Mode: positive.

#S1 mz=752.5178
752.524 6 <C42H75NO8P+ (precursor)> | 750.497 4 | 709.483 4 <C40H70O8P+ (loss of C2H5N)> | 709.384 8 | 695.458 4 <C39H68O8P+ (loss of C3H7N)> | 693.492 4 <C40H70O7P+ (loss of C2H5NO)> | 693.441 4 | 613.555 4 | 572.528 4 | 571.458 5 | 569.455 12 | 569.361 4 | 551.391 4 | 550.485 8 <C34H64NO4+> | 549.483 4 | 521.280 5 | 439.219 6 | 367.254 4 | 355.271 4 | 341.317 5 <C25H41+> | 264.280 6 | 239.234 5 <C16H31O+> | 211.214 4 | 186.080 9 | 185.073 5 | 184.074 100 | 164.007 6 | 161.131 4 | 151.113 5 <C10H15O+> | 147.985 9 | 146.981 24 | 131.083 4 | 129.012 4 | 124.999 4 <C2H6O4P+> | 120.963 4 | 86.099 4
What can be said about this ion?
Likely the lipid PC 34:5 (C42H74NO8P, [M+H]+). Estimated probability 0.76. tR 374 s.

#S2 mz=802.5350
802.523 5 | 799.539 3 | 773.607 3 | 747.491 11 <C43H72O8P+ (loss of C3H5N)> | 743.454 4 | 723.454 3 | 623.501 19 | 622.361 2 | 621.477 2 | 621.413 2 | 620.465 5 | 619.474 8 | 619.156 2 | 601.519 3 | 598.484 3 | 597.487 3 | 478.327 2 | 341.321 2 | 265.282 2 | 261.224 2 | 233.182 2 | 230.145 2 | 187.017 2 | 185.076 11 | 184.074 100 | 164.994 4 <C4H6O5P+> | 163.008 3 | 147.985 2 | 147.108 2 | 146.982 20 | 127.117 2 | 125.100 2 | 124.998 4 | 120.086 2 | 101.962 2 | 86.096 5 <C5H12N+>
Which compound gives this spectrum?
Likely the lipid PC 38:8 (C46H76NO8P, [M+H]+). Estimated probability 0.86. tR 385 s.

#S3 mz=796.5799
794.575 6 | 794.114 3 | 793.588 3 | 793.538 2 | 792.548 2 | 784.584 3 | 747.495 4 | 737.510 3 | 736.502 4 | 735.494 4 | 714.463 2 | 625.527 2 | 623.504 3 | 611.499 11 | 611.435 3 | 599.496 4 | 597.488 3 | 591.533 4 | 590.526 4 | 589.522 6 <C38H69O4+> | 409.329 3 | 314.276 2 | 307.234 2 | 186.079 2 | 185.078 8 | 184.074 100 | 166.104 2 | 146.983 27 <C4H4O4P+> | 140.064 3 | 125.037 3 | 125.000 3 | 110.103 3 | 109.098 3 | 98.979 2 | 86.099 5 | 82.073 3
Identity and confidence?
Ion formula probably C45H83NO8P+. tR 388 s.

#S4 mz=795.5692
795.567 7 <C44H80N2O8P+ (precursor)> | 793.568 3 | 782.569 6 | 751.536 3 | 747.498 5 | 736.484 3 | 735.493 11 <C42H72O8P+ (loss of C2H8N2)> | 734.429 3 | 623.501 3 | 613.499 4 | 612.500 5 | 611.502 8 | 599.500 5 | 591.531 3 | 590.530 6 | 589.519 6 | 577.515 3 | 525.339 3 | 429.245 3 | 337.176 2 | 271.218 2 | 252.195 2 | 198.083 3 | 186.080 4 | 185.073 8 | 184.074 100 | 183.988 3 | 164.991 7 | 146.983 30 <C4H4O4P+> | 145.105 2 | 133.101 4 | 132.159 3 | 125.002 4 | 121.105 2 | 97.102 3 | 86.096 4 <C5H12N+>
Identity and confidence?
Tentatively the lipid PC 36:6 (C44H76NO8P, [M+NH4]+). This scan alone may not settle the call. Estimated probability 0.55. tR 394 s.

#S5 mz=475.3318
472.349 3 | 459.301 3 | 311.306 4 | 277.159 3 | 276.133 4 | 275.152 9 <C19H19N2+> | 259.189 19 | 259.134 4 | 258.185 100 <C17H24NO+> | 258.079 3 | 257.171 3 | 248.114 4 | 247.119 3 | 244.174 3 | 243.160 6 | 243.137 3 | 242.149 14 | 242.110 3 | 241.166 3 | 233.109 4 | 230.148 4 | 228.136 7 <C15H18NO+> | 216.174 3 | 216.137 13 <C14H18NO+> | 214.125 7 <C14H16NO+> | 214.088 3 | 212.152 3 | 202.944 3 | 202.123 5 <C13H16NO+> | 199.129 4 | 195.034 3 | 194.006 3 | 160.062 3 | 148.073 3 | 109.031 4 | 97.100 3
Best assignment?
Ion formula probably C31H43N2O2+. This scan alone may not settle the call. Estimated probability 0.73. tR 402 s.

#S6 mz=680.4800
678.491 7 | 678.421 14 | 664.458 15 | 664.408 11 | 663.451 55 <C42H64O4P+ (loss of NH3)> | 629.601 8 | 608.397 19 | 607.391 56 <C38H56O4P+ (loss of C4H11N)> | 553.346 21 <C34H50O4P+> | 552.327 37 <C33H47NO4P+> | 552.281 9 | 551.329 93 <C34H48O4P+> | 551.195 8 | 497.282 8 <C30H42O4P+> | 496.418 8 | 496.271 45 | 495.266 100 <C30H40O4P+> | 441.214 11 | 440.203 12 | 439.198 35 | 439.100 10 | 383.145 14 <C22H24O4P+> | 327.001 9 | 309.149 10 | 300.290 15 | 282.254 10 | 278.285 7 <C19H36N+> | 263.889 8 | 237.178 12 | 233.166 8 | 204.182 8 | 184.076 18 <C12H10NO+> | 184.067 8 | 133.063 9 | 131.088 12 | 119.087 11 <C9H11+>
Best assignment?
Ion formula probably C42H67NO4P+. Likely class: Organic phosphoric acids and derivatives. This scan alone may not settle the call. Estimated probability 0.82. tR 402 s.

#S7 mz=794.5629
794.556 9 | 792.554 6 | 792.504 5 | 782.560 5 | 777.596 4 | 747.495 4 | 736.498 11 <C41H71NO8P+ (loss of C4H10)> | 735.492 12 <C42H72O8P+ (loss of C3H9N)> | 634.421 4 <C36H61NO6P+> | 613.530 5 | 612.505 12 | 611.494 17 | 589.525 6 | 575.512 4 | 465.240 4 <C25H38O6P+> | 335.215 4 | 278.291 4 | 263.236 5 <C18H31O+> | 241.210 4 | 216.013 4 | 195.059 4 | 194.089 4 | 186.077 8 | 185.079 12 | 184.074 100 | 177.095 5 | 164.993 5 <C4H6O5P+> | 159.122 4 | 147.990 4 | 146.982 23 | 135.115 5 | 123.139 5 | 121.100 4 | 104.105 4 <C5H14NO+> | 86.097 5 <C5H12N+> | 81.071 5 <C6H9+>
Which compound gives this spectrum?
Ion formula probably C45H81NO8P+. tR 403 s.

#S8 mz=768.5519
768.554 8 <C43H79NO8P+ (precursor)> | 766.578 4 | 766.536 5 | 765.857 2 | 711.486 2 | 710.488 3 | 709.480 7 <C40H70O8P+ (loss of C3H9N)> | 708.498 2 | 698.478 3 | 630.570 4 | 625.517 4 | 586.494 2 | 585.479 5 | 564.508 2 | 443.257 3 | 407.328 2 | 363.288 2 | 360.141 2 | 273.162 2 | 267.277 2 | 245.189 2 | 201.161 4 | 188.110 2 | 185.075 10 | 184.074 100 | 177.013 3 | 164.005 5 | 146.983 25 <C4H4O4P+> | 139.149 2 | 137.104 2 | 117.057 3 | 98.984 3 | 95.086 2 | 95.041 3 | 87.101 2 | 86.095 6 <C5H12N+>
What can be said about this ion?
Ion formula probably C43H79NO8P+. tR 403 s.

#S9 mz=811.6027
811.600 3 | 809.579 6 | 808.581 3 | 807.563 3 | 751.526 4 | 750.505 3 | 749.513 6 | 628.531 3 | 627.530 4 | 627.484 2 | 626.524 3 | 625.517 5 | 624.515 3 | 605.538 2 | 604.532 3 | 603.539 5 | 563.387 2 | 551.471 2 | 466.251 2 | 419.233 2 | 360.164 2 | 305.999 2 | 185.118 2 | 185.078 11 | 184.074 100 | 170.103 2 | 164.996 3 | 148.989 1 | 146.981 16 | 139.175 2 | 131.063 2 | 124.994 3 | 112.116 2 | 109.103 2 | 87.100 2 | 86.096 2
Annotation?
Tentatively the lipid PC 38:4 (C46H84NO8P, [M+H]+). The selected precursor is its M+1 isotope peak. Estimated probability 0.69. tR 406 s.

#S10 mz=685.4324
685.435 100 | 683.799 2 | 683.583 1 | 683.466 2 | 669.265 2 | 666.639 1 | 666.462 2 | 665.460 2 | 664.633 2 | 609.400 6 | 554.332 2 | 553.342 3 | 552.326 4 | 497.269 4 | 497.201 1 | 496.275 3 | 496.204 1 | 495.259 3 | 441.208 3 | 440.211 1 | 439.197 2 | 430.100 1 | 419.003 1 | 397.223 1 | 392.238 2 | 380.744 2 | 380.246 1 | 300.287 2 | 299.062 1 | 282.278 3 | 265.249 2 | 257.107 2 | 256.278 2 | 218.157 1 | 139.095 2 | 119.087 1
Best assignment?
Ion formula probably C42H63NaO4P+. This ion alone may not settle the call. tR 410 s.

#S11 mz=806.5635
806.564 21 <C46H81NO8P+ (precursor)> | 750.508 6 | 749.503 17 | 748.465 7 | 747.489 11 <C43H72O8P+ (loss of C3H9N)> | 626.522 5 | 625.515 17 | 624.508 11 | 623.495 26 | 621.493 4 | 620.477 4 <C37H67NO4P+> | 603.538 10 <C39H71O4+> | 601.516 7 | 599.504 4 | 517.268 4 | 478.316 4 | 465.225 4 | 405.978 4 | 265.252 4 | 231.164 4 | 187.993 4 | 185.074 4 | 184.074 100 | 175.155 4 | 165.168 4 | 164.994 9 <C4H6O5P+> | 163.147 4 | 146.982 65 | 144.076 5 | 122.109 4 | 121.100 4 | 117.072 5 <C9H9+> | 104.112 4 | 101.065 4 | 98.987 4 | 86.098 12 <C5H12N+>
Annotation?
Likely formula C46H80NO8P ([M+H]+, ion C46H81NO8P+). Likely class: Glycerophospholipids. Estimated probability 0.90. tR 413 s.

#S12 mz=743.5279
741.486 4 | 740.572 7 | 605.548 7 | 603.537 5 | 525.873 4 | 525.234 4 | 524.337 5 <C25H51NO8P+> | 506.331 4 | 495.815 5 | 484.792 5 | 467.813 5 | 447.304 6 | 446.297 4 | 446.267 4 <C22H41NO6P+> | 438.791 6 | 429.280 4 | 409.770 4 | 409.267 4 | 393.260 4 | 331.224 4 | 302.224 4 | 233.191 5 <C16H25O+> | 215.141 4 | 190.164 4 | 185.083 9 | 184.073 100 <C5H15NO4P+> | 175.134 8 | 166.093 5 | 164.006 6 | 159.073 4 | 146.984 4 <C4H4O4P+> | 125.001 11 <C2H6O4P+> | 119.086 4 | 117.089 4 | 104.106 5 <C5H14NO+> | 89.064 4
What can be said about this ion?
Tentatively the lipid PC 32:4 (C40H72NO8P, [M+NH4]+). This scan alone may not settle the call. Estimated probability 0.57. tR 426 s.

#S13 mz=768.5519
768.545 17 <C43H79NO8P+ (precursor)> | 766.573 8 | 765.525 8 | 725.528 7 | 709.486 12 <C40H70O8P+ (loss of C3H9N)> | 699.496 7 <C39H72O8P+ (loss of C4H7N)> | 659.405 8 | 629.555 12 <C41H73O4+> | 629.470 6 | 627.543 7 | 599.481 11 | 585.484 15 | 577.518 8 <C37H69O4+> | 573.450 6 | 498.968 7 | 497.328 7 <C24H50O8P+> | 496.294 7 | 453.284 7 | 311.247 8 | 233.148 7 | 215.171 6 | 203.171 6 | 191.154 8 | 185.077 10 | 184.074 100 | 184.036 7 <C4H11NO5P+> | 177.150 7 | 164.008 14 | 157.122 7 <C9H17O2+> | 147.986 8 | 146.983 37 <C4H4O4P+> | 120.964 8 | 109.106 8 | 103.081 7 | 98.978 7 | 86.094 7
What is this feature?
Ion formula probably C43H79NO8P+. tR 432 s.

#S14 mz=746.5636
746.568 5 <C41H81NO8P+ (precursor)> | 744.907 4 | 744.847 16 | 709.383 5 | 691.469 4 | 691.030 4 | 690.962 4 | 676.569 4 | 609.526 4 | 605.537 4 | 604.528 6 | 603.532 6 | 583.421 4 | 563.376 4 | 554.867 4 | 554.370 4 | 525.844 4 | 525.412 4 | 496.837 4 | 496.332 4 | 467.801 4 | 447.292 5 | 438.315 5 | 409.273 7 | 389.255 5 | 337.271 4 | 294.192 4 | 211.179 4 | 185.077 11 | 184.073 100 <C5H15NO4P+> | 184.032 4 | 164.926 4 | 157.126 5 | 137.132 5 <C10H17+> | 99.085 4 | 86.096 4 <C5H12N+>
Which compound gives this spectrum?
Likely formula C41H80NO8P ([M+H]+, ion C41H81NO8P+). Likely class: Glycerophospholipids. Estimated probability 0.84. tR 434 s.

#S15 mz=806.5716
806.563 10 <C46H81NO8P+ (precursor)> | 782.565 7 | 750.509 8 <C42H73NO8P+ (loss of C4H8)> | 749.514 12 <C43H74O8P+ (loss of C3H7N)> | 747.494 7 <C43H72O8P+ (loss of C3H9N)> | 625.500 7 | 624.506 7 | 623.485 10 | 603.527 11 | 601.531 7 | 569.380 6 | 563.347 5 <C32H52O6P+> | 534.360 6 <C27H53NO7P+> | 531.344 5 <C28H52O7P+> | 505.354 5 | 504.336 6 | 502.029 5 | 497.333 6 | 441.235 7 | 397.152 6 | 335.223 5 <C20H31O4+> | 309.149 5 | 299.142 7 | 257.245 8 <C16H33O2+> | 207.181 6 | 185.075 9 | 184.074 100 | 164.994 9 <C4H6O5P+> | 146.982 27 | 124.084 6 | 121.092 6 | 113.101 6 | 107.086 8 <C8H11+> | 104.108 8 <C5H14NO+> | 91.048 5 | 86.101 7
Which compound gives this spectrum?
Likely formula C46H80NO8P ([M+H]+, ion C46H81NO8P+). Likely class: Glycerophospholipids. Estimated probability 0.76. tR 437 s.

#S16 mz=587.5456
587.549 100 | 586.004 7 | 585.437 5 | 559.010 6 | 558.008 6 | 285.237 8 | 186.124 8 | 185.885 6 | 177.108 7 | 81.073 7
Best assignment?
Ion formula C36H72N2NaO2+; adduct and structure open. This ion alone may not settle the call. tR 437 s.

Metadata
Source: Mus musculus
Acquired on: impact
Material: feces
Genotype: ApoE knockout
Study: ApoE-Knockout Mice Hypoxia Antibiotics
Accession: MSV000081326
